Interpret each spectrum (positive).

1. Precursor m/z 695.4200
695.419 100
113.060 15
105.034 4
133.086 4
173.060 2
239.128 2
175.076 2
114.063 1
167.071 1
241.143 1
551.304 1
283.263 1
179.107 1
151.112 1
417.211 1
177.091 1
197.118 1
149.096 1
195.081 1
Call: Likely formula C32H64O14 ([M+Na]+, ion C32H64NaO14+). Another ion of the same compound would help confirm this. (p = 0.73). Retention time: 801 s.

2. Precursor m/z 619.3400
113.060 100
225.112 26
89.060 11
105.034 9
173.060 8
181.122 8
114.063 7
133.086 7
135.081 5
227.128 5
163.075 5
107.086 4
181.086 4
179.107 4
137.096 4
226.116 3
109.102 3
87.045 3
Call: By mass alone: 113.060 C6H9O2+, 89.060 C4H9O2+. Retention time: 806 s.

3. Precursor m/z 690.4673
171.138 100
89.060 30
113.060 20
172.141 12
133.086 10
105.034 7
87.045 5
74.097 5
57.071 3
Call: Assigned ions: 171.138 C10H19O2+, 113.060 C6H9O2+, 105.034 C7H5O+, 89.060 C4H9O2+. Likely formula C32H64O14 ([M+NH4]+, ion C32H68NO14+). (p = 0.76). Retention time: 802 s.
Chance of each structure for C32H64O14 [M+NH4]+: CCCCC(CC)C(=O)OCCOCCOCCOCCOCCOCCOCCOCCOCCOCCOCCOCCO (0.10) | CCCCCCCC(=O)OCCOCCOCCOCCOCCOCCOCCOCCOCCOCCOCCOCCO (0.08) | not listed (0.82)

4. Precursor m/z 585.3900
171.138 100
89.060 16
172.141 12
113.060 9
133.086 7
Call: By mass alone: 113.060 C6H9O2+, 89.060 C4H9O2+. Possible markers: 89.060 (polyethylene glycol unit). Candidate ion formulas, none certain: C34H53N2O6+ 0.34. Retention time: 807 s.

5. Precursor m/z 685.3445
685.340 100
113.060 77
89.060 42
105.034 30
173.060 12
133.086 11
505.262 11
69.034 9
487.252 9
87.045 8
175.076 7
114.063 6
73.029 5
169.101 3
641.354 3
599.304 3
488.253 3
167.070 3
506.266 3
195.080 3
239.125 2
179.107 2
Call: By mass alone: 113.060 C6H9O2+, 89.060 C4H9O2+, 87.045 C4H7O2+, 73.029 C3H5O2+, 69.034 C4H5O+. Possible markers: 89.060 (polyethylene glycol unit). Retention time: 801 s.

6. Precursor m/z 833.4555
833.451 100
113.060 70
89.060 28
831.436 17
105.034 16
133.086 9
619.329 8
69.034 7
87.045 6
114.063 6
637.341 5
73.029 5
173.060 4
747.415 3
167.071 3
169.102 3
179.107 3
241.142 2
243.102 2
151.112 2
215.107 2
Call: By mass alone: 113.060 C6H9O2+, 89.060 C4H9O2+, 87.045 C4H7O2+, 73.029 C3H5O2+, 69.034 C4H5O+. Possible markers: 89.060 (polyethylene glycol unit). Retention time: 802 s.

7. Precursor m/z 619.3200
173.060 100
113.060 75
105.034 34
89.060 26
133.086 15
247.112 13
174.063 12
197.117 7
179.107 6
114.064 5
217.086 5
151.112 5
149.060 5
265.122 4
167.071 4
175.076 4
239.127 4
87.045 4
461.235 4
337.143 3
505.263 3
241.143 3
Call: By mass alone: 113.060 C6H9O2+, 89.060 C4H9O2+. Possible markers: 89.060 (polyethylene glycol unit). Retention time: 796 s.

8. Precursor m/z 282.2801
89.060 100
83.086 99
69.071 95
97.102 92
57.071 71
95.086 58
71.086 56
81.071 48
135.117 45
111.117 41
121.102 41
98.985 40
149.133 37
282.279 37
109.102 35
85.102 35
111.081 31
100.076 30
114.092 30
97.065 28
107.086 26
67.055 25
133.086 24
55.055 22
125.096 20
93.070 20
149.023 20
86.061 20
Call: Peaks explained: 83.086 C6H11+, 69.071 C5H9+. Ion formula C18H36NO+; adduct and structure open. Likely class: Fatty Acyls. (p = 1.00). Retention time: 799 s.

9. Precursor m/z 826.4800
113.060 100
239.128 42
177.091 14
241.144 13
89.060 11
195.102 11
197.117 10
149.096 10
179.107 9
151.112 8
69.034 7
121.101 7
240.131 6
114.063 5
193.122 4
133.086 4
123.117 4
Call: By mass alone: 121.101 C9H13+, 113.060 C6H9O2+, 89.060 C4H9O2+, 69.034 C4H5O+. Retention time: 800 s.

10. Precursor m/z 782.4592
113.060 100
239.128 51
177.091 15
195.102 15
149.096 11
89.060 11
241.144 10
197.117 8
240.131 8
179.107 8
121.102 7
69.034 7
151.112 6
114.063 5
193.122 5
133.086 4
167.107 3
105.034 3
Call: By mass alone: 121.102 C9H13+, 113.060 C6H9O2+, 89.060 C4H9O2+, 69.034 C4H5O+. Retention time: 803 s.

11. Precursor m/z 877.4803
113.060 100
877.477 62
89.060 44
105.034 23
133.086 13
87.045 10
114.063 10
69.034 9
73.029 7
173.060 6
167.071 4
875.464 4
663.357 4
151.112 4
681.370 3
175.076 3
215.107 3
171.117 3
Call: By mass alone: 113.060 C6H9O2+, 89.060 C4H9O2+, 87.045 C4H7O2+, 73.029 C3H5O2+, 69.034 C4H5O+. Possible markers: 89.060 (polyethylene glycol unit). Retention time: 798 s.

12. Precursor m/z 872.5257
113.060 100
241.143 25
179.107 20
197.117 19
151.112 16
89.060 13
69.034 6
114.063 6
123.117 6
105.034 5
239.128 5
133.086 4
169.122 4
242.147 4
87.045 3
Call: By mass alone: 123.117 C9H15+, 113.060 C6H9O2+, 89.060 C4H9O2+, 69.034 C4H5O+. Retention time: 798 s.

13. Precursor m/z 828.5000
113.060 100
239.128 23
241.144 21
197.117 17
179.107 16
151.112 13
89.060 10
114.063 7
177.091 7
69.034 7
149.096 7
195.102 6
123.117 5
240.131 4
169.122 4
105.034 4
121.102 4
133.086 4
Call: By mass alone: 123.117 C9H15+, 113.060 C6H9O2+, 89.060 C4H9O2+, 69.034 C4H5O+. Retention time: 800 s.

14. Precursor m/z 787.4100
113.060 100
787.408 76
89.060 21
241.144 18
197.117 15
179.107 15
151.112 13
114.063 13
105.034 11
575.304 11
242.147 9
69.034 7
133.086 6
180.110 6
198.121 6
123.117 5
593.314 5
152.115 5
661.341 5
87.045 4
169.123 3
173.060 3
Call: By mass alone: 113.060 C6H9O2+, 89.060 C4H9O2+, 69.034 C4H5O+. Possible markers: 89.060 (polyethylene glycol unit). Retention time: 805 s.

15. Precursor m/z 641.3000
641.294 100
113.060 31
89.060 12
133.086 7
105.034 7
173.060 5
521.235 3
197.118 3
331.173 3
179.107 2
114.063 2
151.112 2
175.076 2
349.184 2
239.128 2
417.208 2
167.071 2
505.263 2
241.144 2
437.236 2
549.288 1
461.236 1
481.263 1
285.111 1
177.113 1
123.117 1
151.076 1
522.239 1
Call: By mass alone: 113.060 C6H9O2+, 89.060 C4H9O2+. Possible markers: 89.060 (polyethylene glycol unit). Retention time: 795 s.

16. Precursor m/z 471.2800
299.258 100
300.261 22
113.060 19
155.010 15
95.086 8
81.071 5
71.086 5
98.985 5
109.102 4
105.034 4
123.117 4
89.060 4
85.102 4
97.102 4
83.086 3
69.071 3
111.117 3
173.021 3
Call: By mass alone: 113.060 C6H9O2+, 95.086 C7H11+, 81.071 C6H9+. Retention time: 795 s.

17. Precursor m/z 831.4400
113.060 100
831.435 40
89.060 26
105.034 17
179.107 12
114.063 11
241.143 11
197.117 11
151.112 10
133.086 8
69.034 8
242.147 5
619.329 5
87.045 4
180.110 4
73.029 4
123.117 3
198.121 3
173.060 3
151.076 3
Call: By mass alone: 113.060 C6H9O2+, 89.060 C4H9O2+, 69.034 C4H5O+. Possible markers: 89.060 (polyethylene glycol unit). Retention time: 800 s.

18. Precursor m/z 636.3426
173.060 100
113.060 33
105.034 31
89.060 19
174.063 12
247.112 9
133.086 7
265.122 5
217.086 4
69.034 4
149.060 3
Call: By mass alone: 113.060 C6H9O2+, 89.060 C4H9O2+. Possible markers: 89.060 (polyethylene glycol unit). Retention time: 795 s.

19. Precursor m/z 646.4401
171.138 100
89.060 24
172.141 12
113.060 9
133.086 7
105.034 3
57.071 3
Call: Assigned ions: 171.138 C10H19O2+, 89.060 C4H9O2+. [M+NH4]+ of C30H60O13, probably CCCCCCCC(=O)OCCOCCOCCOCCOCCOCCOCCOCCOCCOCCOCCO. Likely class: Fatty Acyls. (p = 0.71). Retention time: 804 s.
Chance of each structure for C30H60O13 [M+NH4]+: CCCCCCCC(=O)OCCOCCOCCOCCOCCOCCOCCOCCOCCOCCOCCO (0.71) | CCCCC(CC)C(=O)OCCOCCOCCOCCOCCOCCOCCOCCOCCOCCOCCO (0.07) | not listed (0.22)

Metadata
Species: Theonella swinhoei
Acquired on: Q Exactive
Study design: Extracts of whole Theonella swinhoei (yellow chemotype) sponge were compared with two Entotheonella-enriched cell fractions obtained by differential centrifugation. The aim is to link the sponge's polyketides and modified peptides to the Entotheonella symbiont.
Sample: strain: yellow chemotype
Study: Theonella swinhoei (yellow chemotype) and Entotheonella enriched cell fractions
